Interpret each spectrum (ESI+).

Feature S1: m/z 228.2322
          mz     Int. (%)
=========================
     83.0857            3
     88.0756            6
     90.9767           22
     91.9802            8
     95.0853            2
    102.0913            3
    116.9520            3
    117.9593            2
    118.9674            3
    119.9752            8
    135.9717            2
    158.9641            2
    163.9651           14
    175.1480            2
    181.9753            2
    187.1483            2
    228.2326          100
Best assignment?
By mass alone: 102.0913 C5H12NO+, 88.0756 C4H10NO+, 83.0857 C6H11+. RT = 644 s

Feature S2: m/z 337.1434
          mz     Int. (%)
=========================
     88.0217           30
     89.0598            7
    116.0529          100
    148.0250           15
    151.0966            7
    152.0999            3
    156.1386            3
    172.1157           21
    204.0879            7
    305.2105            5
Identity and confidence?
By mass alone: 151.0966 C6H15O4+, 89.0598 C4H9O2+. RT = 652 s

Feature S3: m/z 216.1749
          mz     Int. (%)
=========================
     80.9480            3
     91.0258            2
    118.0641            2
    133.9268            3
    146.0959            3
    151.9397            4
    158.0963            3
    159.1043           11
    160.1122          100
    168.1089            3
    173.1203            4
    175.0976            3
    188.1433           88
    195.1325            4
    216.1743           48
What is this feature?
By mass alone: 160.1122 C11H14N+. RT = 651 s

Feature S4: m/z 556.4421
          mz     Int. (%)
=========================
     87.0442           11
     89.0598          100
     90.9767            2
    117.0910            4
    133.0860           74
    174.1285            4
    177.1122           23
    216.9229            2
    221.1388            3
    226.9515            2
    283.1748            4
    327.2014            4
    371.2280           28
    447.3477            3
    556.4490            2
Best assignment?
By mass alone: 133.0860 C6H13O3+, 89.0598 C4H9O2+, 87.0442 C4H7O2+. Possible markers: 133.0860 (polyethylene glycol unit), 89.0598 (polyethylene glycol unit). RT = 646 s

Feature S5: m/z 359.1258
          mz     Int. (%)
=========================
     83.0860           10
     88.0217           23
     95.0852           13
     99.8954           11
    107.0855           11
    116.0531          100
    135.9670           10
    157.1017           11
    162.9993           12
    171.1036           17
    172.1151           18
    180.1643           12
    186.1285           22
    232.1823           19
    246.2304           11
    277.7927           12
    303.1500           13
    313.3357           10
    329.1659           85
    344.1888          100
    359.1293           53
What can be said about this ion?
By mass alone: 157.1017 C12H13+, 107.0855 C8H11+, 95.0852 C7H11+. RT = 652 s

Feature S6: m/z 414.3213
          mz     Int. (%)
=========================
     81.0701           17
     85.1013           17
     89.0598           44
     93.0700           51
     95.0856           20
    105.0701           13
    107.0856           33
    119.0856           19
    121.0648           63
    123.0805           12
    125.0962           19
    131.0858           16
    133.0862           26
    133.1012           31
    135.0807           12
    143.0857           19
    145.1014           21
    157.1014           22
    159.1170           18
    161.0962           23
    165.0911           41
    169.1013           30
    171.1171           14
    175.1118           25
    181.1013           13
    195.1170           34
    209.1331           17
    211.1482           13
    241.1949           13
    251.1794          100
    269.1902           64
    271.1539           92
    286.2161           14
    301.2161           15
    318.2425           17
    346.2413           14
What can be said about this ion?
By mass alone: 121.0648 C8H9O+, 93.0700 C7H9+, 89.0598 C4H9O2+. Possible markers: 89.0598 (polyethylene glycol unit). RT = 645 s

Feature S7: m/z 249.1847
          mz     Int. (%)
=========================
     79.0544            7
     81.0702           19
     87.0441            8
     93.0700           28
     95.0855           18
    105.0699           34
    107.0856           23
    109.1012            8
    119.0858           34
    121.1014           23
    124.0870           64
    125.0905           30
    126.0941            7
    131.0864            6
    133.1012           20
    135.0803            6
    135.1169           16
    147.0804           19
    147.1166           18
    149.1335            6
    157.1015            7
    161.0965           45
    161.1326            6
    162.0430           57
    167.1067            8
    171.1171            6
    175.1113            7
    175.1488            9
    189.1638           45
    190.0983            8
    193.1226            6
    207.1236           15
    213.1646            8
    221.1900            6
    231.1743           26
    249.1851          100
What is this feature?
By mass alone: 119.0858 C9H11+, 105.0699 C8H9+, 93.0700 C7H9+. RT = 645 s

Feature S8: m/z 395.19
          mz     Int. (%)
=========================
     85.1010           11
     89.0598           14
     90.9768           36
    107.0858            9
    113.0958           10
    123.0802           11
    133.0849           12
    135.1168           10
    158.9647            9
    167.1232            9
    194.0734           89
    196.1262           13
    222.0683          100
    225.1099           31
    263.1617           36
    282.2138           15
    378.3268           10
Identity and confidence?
By mass alone: 113.0958 C7H13O+, 89.0598 C4H9O2+, 85.1010 C6H13+. RT = 649 s

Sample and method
Source given for the study: environmental samples
Mass spectrometer: Q Exactive
Run details: setting: coral reef; extract: PPL solid phase extraction; material: coral reef seawater dissolved organic matter
Dataset: Coral Reef DOM - HRAMP
Tags: Coral reef, DOM, Dissolved Organic Matter, Environmental Metabolomics
